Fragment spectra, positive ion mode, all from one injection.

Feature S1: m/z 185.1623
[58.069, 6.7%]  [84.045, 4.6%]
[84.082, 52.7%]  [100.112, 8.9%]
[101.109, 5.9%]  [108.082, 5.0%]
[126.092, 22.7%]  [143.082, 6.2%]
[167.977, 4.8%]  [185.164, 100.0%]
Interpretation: Best ion formula, uncertain: C10H21N2O+. Confidence 0.89. Eluted at 944 s.
Peak assignments: m/z 84.045 C4H6NO+ loss of C6H15N | m/z 84.082 C5H10N+ loss of C5H11NO | m/z 100.112 C6H14N+ loss of C4H7NO | m/z 101.109 C5H13N2+ loss of C5H8O | m/z 108.082 C7H10N+ loss of C3H11NO | m/z 126.092 C7H12NO+ loss of C3H9N | m/z 185.164 C10H21N2O+ precursor

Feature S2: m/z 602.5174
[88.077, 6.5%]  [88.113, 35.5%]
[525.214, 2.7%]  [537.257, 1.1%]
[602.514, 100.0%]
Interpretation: Small ions: 88.113 C5H14N+, 88.077 C4H10NO+. Ranked ion formulas (unconfirmed): C38H68NO4+ (71% of fragment height). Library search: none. Eluted at 974 s.

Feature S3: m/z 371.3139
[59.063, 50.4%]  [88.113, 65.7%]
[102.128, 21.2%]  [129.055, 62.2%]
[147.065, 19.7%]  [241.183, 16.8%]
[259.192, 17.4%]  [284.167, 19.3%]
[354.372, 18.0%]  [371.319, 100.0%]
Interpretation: Best ion formula, uncertain: C22H43O4+. This scan alone may not settle the call. Eluted at 755 s.

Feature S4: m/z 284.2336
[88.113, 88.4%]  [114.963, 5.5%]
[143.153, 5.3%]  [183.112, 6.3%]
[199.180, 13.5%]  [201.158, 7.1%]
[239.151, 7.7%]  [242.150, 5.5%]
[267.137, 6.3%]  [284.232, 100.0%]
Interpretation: Small ions: 143.153 C8H19N2+, 88.113 C5H14N+. Ranked ion formulas (unconfirmed): C15H30N3O2+ (50% of fragment height). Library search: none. Eluted at 1063 s.

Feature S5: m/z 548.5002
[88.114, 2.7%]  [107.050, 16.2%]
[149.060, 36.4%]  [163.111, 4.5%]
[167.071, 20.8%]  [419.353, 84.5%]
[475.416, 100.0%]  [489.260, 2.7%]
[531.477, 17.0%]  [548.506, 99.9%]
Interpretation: Likely Irganox 1076, CCCCCCCCCCCCCCCCCCOC(=O)CCc1cc(C(C)(C)C)c(O)c(C(C)(C)C)c1 or a close isomer (C35H62O3, [M+NH4]+). Likely class: Fatty Acyls. Confidence 0.87. Eluted at 775 s.
Possible structures for C35H62O3 [M+NH4]+ (probability): Irganox 1076, CCCCCCCCCCCCCCCCCCOC(=O)CCc1cc(C(C)(C)C)c(O)c(C(C)(C)C)c1 (0.45) | octadecyl 3-(2,3-ditert-butyl-4-hydroxyphenyl)propanoate, CCCCCCCCCCCCCCCCCCOC(=O)CCc1ccc(O)c(C(C)(C)C)c1C(C)(C)C (0.03) | something else (0.52)
Peak assignments: m/z 107.050 C7H7O+ | m/z 149.060 C9H9O2+ | m/z 163.111 C11H15O+ | m/z 167.071 C9H11O3+ | m/z 419.353 C27H47O3+ loss of C8H19N | m/z 475.416 C31H55O3+ loss of C4H11N | m/z 531.477 C35H63O3+ loss of NH3 | m/z 548.506 C35H66NO3+ precursor

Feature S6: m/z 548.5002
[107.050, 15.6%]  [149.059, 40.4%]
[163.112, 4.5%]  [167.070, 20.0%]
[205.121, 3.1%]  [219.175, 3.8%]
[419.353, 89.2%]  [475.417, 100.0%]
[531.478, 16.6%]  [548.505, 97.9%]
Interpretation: Likely Irganox 1076, CCCCCCCCCCCCCCCCCCOC(=O)CCc1cc(C(C)(C)C)c(O)c(C(C)(C)C)c1 or a close isomer (C35H62O3, [M+NH4]+). Likely class: Fatty Acyls. Confidence 0.87. Eluted at 844 s.
Possible structures for C35H62O3 [M+NH4]+ (probability): Irganox 1076, CCCCCCCCCCCCCCCCCCOC(=O)CCc1cc(C(C)(C)C)c(O)c(C(C)(C)C)c1 (0.45) | octadecyl 3-(2,3-ditert-butyl-4-hydroxyphenyl)propanoate, CCCCCCCCCCCCCCCCCCOC(=O)CCc1ccc(O)c(C(C)(C)C)c1C(C)(C)C (0.03) | something else (0.52)
Peak assignments: m/z 107.050 C7H7O+ | m/z 149.059 C9H9O2+ | m/z 163.112 C11H15O+ | m/z 167.070 C9H11O3+ | m/z 419.353 C27H47O3+ loss of C8H19N | m/z 475.417 C31H55O3+ loss of C4H11N | m/z 531.478 C35H63O3+ loss of NH3 | m/z 548.505 C35H66NO3+ precursor

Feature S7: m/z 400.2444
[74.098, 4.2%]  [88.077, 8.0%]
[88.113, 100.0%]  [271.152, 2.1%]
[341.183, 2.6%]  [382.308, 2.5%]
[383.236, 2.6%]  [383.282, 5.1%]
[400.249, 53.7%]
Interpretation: Small ions: 88.113 C5H14N+, 88.077 C4H10NO+. Ranked ion formulas (unconfirmed): C19H34N3O6+ (64% of fragment height). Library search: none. Eluted at 730 s.

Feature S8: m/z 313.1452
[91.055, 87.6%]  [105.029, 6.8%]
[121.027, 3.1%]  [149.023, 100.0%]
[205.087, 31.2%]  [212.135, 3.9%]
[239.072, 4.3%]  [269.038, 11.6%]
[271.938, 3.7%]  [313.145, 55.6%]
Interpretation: Likely Benzyl butyl phthalate, CCCCOC(=O)c1ccccc1C(=O)OCc1ccccc1 or a close isomer (C19H20O4, [M+H]+). Likely class: Benzene and substituted derivatives. Confidence 0.80. Eluted at 676 s.
Possible structures for C19H20O4 [M+H]+ (probability): Benzyl butyl phthalate, CCCCOC(=O)c1ccccc1C(=O)OCc1ccccc1 (0.44) | something else (0.56)
Peak assignments: m/z 91.055 C7H7+ | m/z 149.023 C8H5O3+ loss of C11H16O | m/z 205.087 C12H13O3+ loss of C7H8O | m/z 239.072 C15H11O3+ loss of C4H10O | m/z 313.145 C19H21O4+ precursor

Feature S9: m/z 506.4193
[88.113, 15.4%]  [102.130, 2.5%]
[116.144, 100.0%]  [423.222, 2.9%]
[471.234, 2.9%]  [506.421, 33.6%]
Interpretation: Small ions: 116.144 C7H18N+, 88.113 C5H14N+. Ranked ion formulas (unconfirmed): C31H56NO4+ (65% of fragment height). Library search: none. Eluted at 752 s.

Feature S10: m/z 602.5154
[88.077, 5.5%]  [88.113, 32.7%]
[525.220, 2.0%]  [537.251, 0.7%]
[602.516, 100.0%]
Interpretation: Small ions: 88.113 C5H14N+, 88.077 C4H10NO+. Ranked ion formulas (unconfirmed): C38H68NO4+ (73% of fragment height). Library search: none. Eluted at 749 s.

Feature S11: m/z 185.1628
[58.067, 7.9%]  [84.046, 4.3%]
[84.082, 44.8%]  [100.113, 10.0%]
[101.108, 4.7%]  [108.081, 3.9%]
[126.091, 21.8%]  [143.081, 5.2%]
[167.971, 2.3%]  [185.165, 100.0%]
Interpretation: Best ion formula, uncertain: C10H21N2O+. Confidence 0.89. Eluted at 833 s.
Peak assignments: m/z 84.082 C5H10N+ loss of C5H11NO | m/z 100.113 C6H14N+ loss of C4H7NO | m/z 101.108 C5H13N2+ loss of C5H8O | m/z 108.081 C7H10N+ loss of C3H11NO | m/z 126.091 C7H12NO+ loss of C3H9N | m/z 185.165 C10H21N2O+ precursor

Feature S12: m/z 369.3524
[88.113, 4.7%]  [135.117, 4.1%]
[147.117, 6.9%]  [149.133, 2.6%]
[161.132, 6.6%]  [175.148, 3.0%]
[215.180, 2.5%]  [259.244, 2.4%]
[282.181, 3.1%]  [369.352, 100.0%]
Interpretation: Small ions: 149.133 C11H17+, 147.117 C11H15+, 135.117 C10H15+, 88.113 C5H14N+. No formula scored well. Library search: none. Eluted at 890 s.

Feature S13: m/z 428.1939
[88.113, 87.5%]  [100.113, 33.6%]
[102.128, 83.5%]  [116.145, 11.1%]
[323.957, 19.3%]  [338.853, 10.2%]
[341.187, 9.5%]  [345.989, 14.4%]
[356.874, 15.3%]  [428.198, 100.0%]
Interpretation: Small ions: 102.128 C6H16N+, 100.113 C6H14N+, 88.113 C5H14N+. No formula scored well. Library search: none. Eluted at 946 s.

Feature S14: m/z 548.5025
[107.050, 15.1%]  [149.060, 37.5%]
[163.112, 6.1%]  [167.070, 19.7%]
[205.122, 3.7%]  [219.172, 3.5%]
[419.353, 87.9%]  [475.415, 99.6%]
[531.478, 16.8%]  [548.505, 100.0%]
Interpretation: Likely Irganox 1076, CCCCCCCCCCCCCCCCCCOC(=O)CCc1cc(C(C)(C)C)c(O)c(C(C)(C)C)c1 or a close isomer (C35H62O3, [M+NH4]+). Likely class: Fatty Acyls. Confidence 0.87. Eluted at 816 s.
Possible structures for C35H62O3 [M+NH4]+ (probability): Irganox 1076, CCCCCCCCCCCCCCCCCCOC(=O)CCc1cc(C(C)(C)C)c(O)c(C(C)(C)C)c1 (0.45) | octadecyl 3-(2,3-ditert-butyl-4-hydroxyphenyl)propanoate, CCCCCCCCCCCCCCCCCCOC(=O)CCc1ccc(O)c(C(C)(C)C)c1C(C)(C)C (0.03) | something else (0.52)
Peak assignments: m/z 107.050 C7H7O+ | m/z 149.060 C9H9O2+ | m/z 163.112 C11H15O+ | m/z 167.070 C9H11O3+ | m/z 419.353 C27H47O3+ loss of C8H19N | m/z 475.415 C31H55O3+ loss of C4H11N | m/z 531.478 C35H63O3+ loss of NH3 | m/z 548.505 C35H66NO3+ precursor

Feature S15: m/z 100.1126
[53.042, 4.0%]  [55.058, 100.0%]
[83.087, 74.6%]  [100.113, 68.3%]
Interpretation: Ion formula C6H14N+; adduct and structure open. Eluted at 1073 s.

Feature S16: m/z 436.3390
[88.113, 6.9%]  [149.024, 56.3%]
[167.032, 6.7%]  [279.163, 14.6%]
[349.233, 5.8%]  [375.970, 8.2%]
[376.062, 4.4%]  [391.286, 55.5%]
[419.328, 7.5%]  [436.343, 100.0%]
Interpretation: Small ions: 88.113 C5H14N+. No formula scored well. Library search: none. Eluted at 947 s.

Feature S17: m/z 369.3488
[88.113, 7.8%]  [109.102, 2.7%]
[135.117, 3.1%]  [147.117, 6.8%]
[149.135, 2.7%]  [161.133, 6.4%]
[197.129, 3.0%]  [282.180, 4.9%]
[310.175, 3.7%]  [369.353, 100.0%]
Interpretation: Small ions: 161.133 C12H17+, 147.117 C11H15+, 135.117 C10H15+, 109.102 C8H13+, 88.113 C5H14N+. Ranked ion formulas (unconfirmed): C22H45N2O2+ (58% of fragment height). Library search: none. Eluted at 1046 s.

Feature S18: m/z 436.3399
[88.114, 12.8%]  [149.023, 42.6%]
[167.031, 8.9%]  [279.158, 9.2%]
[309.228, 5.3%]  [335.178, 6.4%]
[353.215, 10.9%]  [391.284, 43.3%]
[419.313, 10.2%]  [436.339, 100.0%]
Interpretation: Likely formula C26H42O4 ([M+NH4]+, ion C26H46NO4+). Likely class: Benzene and substituted derivatives. This scan alone may not settle the call. Confidence 0.79. Eluted at 700 s.
Peak assignments: m/z 149.023 C8H5O3+ | m/z 279.158 C16H23O4+ loss of C10H23N | m/z 391.284 C24H39O4+ loss of C2H7N | m/z 419.313 C26H43O4+ loss of NH3 | m/z 436.339 C26H46NO4+ precursor

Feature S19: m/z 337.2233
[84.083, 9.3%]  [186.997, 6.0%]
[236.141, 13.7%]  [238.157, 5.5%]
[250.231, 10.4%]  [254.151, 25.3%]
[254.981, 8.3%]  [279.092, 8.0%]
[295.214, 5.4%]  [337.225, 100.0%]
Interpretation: Neutral losses: C2H2O to 295.214. No formula scored well. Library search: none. Eluted at 964 s.

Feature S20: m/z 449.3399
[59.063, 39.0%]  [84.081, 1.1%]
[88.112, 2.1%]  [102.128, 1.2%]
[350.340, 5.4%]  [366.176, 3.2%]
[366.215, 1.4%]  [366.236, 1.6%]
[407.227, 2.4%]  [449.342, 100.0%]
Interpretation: Best ion formula, uncertain: C29H46NaO2+. This ion alone may not settle the call. Eluted at 696 s.

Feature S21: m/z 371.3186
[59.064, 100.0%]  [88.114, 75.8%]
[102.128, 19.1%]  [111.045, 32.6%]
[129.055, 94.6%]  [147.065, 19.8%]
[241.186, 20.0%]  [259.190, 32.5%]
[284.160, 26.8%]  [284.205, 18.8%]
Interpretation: Likely formula C22H42O4 ([M+H]+, ion C22H43O4+). Eluted at 999 s.

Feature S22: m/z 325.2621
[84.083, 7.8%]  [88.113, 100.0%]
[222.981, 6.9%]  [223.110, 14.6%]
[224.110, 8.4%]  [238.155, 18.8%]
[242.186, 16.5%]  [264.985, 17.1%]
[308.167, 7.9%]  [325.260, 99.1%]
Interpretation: Small ions: 88.113 C5H14N+. No formula scored well. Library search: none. Eluted at 942 s.

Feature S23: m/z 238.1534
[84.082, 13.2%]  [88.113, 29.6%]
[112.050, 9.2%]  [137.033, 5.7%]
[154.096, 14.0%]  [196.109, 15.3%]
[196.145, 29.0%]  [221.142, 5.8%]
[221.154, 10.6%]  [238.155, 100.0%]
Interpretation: Small ions: 88.113 C5H14N+. No formula scored well. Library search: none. Eluted at 851 s.

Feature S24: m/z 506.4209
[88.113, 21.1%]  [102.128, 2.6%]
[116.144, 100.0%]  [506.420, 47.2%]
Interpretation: Ranked ion formulas (unconfirmed): C31H56NO4+ (76% of fragment height). Under C31H56NO4+: assigned ions: 116.144 C7H18N+, 88.113 C5H14N+. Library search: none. Eluted at 836 s.

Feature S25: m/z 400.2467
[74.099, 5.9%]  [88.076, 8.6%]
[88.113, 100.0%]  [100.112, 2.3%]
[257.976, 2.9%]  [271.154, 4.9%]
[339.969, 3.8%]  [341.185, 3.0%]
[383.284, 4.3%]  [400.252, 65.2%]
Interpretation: Small ions: 88.113 C5H14N+, 88.076 C4H10NO+. Ranked ion formulas (unconfirmed): C17H39NO7P+ (50% of fragment height); C19H34N3O6+ (58% of fragment height). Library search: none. Eluted at 853 s.

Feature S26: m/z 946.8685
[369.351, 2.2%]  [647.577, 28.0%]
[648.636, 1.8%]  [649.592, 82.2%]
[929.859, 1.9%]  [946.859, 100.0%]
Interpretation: Best ion formula, uncertain: C63H112NO4+. Confidence 0.64. Eluted at 687 s.
Possible structures for C63H108O4 [M+NH4]+ (probability): CCCCCC=CCC=CCCCCCCCC(=O)OC(CC=CCCCCCCCC(=O)OC1CCC2(C)C(=CCC3C2CCC2(C)C(C(C)CCCC(C)C)CCC32)C1)CCCCCC (in silico) (0.20) | something else (0.80)
Peak assignments: m/z 647.577 C45H75O2+ | m/z 649.592 C45H77O2+ | m/z 946.859 C63H112NO4+ precursor

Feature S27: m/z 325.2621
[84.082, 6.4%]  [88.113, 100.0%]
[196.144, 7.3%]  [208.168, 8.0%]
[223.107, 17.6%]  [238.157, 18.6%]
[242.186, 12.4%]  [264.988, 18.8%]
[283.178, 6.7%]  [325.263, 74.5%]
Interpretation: Small ions: 88.113 C5H14N+, 84.082 C5H10N+. No formula scored well. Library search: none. Eluted at 800 s.

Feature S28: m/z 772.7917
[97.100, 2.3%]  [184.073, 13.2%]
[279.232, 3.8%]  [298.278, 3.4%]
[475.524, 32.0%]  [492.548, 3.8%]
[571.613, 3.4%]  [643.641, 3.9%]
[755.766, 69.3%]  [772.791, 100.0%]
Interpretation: Best ion formula, uncertain: C52H102NO2+. Confidence 0.67. Eluted at 697 s.
Peak assignments: m/z 279.232 C18H31O2+ | m/z 475.524 C34H67+ | m/z 492.548 C34H70N+ | m/z 643.641 C44H83O2+ loss of C8H19N | m/z 755.766 C52H99O2+ loss of NH3 | m/z 772.791 C52H102NO2+ precursor

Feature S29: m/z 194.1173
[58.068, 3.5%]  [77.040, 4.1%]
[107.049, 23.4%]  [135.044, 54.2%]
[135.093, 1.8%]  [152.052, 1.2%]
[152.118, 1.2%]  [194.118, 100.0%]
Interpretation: [M]+ of C11H16NO2; best candidate, uncertain: (4-carboxyphenyl)methyl-trimethylazanium, C[N+](C)(C)Cc1ccc(C(=O)O)cc1. Confidence 0.55. Eluted at 1071 s.
Possible structures for C11H16NO2 [M]+ (probability): (4-carboxyphenyl)methyl-trimethylazanium, C[N+](C)(C)Cc1ccc(C(=O)O)cc1 (0.55) | (3-carboxyphenyl)methyl-trimethylazanium, C[N+](C)(C)Cc1cccc(C(=O)O)c1 (0.06) | something else (0.39)
Peak assignments: m/z 107.049 C7H7O+ loss of C4H9NO | m/z 135.044 C8H7O2+ loss of C3H9N | m/z 194.118 C11H16NO2+ precursor

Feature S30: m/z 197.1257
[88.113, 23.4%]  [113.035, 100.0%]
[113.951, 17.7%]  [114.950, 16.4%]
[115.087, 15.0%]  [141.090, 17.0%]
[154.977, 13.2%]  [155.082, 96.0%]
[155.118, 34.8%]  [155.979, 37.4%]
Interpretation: Small ions: 115.087 C5H11N2O+, 88.113 C5H14N+. No formula scored well. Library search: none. Eluted at 803 s.

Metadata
Run type: pooled QC
Method: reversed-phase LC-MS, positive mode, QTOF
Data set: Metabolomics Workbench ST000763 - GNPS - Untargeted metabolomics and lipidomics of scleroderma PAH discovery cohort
